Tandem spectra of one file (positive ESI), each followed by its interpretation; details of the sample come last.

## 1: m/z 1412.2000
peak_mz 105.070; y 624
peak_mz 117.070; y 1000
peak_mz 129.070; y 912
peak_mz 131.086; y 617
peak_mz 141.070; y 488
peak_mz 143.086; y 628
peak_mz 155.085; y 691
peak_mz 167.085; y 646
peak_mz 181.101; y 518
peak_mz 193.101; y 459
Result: Fragments with one fitting formula: 155.085 C12H11+, 143.086 C11H11+, 141.070 C11H9+, 131.086 C10H11+, 129.070 C10H9+, 117.070 C9H9+, 105.070 C8H9+. No formula scored well. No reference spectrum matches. RT = 7.7 min

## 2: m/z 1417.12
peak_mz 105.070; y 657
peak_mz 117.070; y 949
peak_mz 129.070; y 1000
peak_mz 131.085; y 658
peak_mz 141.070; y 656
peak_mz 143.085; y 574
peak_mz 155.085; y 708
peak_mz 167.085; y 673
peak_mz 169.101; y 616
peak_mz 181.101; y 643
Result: Fragments with one fitting formula: 169.101 C13H13+, 155.085 C12H11+, 143.085 C11H11+, 141.070 C11H9+, 131.085 C10H11+, 129.070 C10H9+, 117.070 C9H9+, 105.070 C8H9+. No formula scored well. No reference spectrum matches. RT = 7.7 min

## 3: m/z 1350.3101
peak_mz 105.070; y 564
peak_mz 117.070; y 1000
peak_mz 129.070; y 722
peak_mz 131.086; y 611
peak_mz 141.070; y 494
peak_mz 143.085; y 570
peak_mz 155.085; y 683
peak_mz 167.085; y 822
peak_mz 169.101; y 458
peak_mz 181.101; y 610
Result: Fragments with one fitting formula: 169.101 C13H13+, 155.085 C12H11+, 143.085 C11H11+, 141.070 C11H9+, 131.086 C10H11+, 129.070 C10H9+, 117.070 C9H9+, 105.070 C8H9+. No formula scored well. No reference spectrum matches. RT = 7.7 min

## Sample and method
Listed for the study as a whole: Homo sapiens, Felis catus
Instrument: qExactive
Method: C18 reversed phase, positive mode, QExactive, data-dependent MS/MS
Extract: 70% methanol swab extract
Project: Fermentation Festival Samples GNPS
Accession: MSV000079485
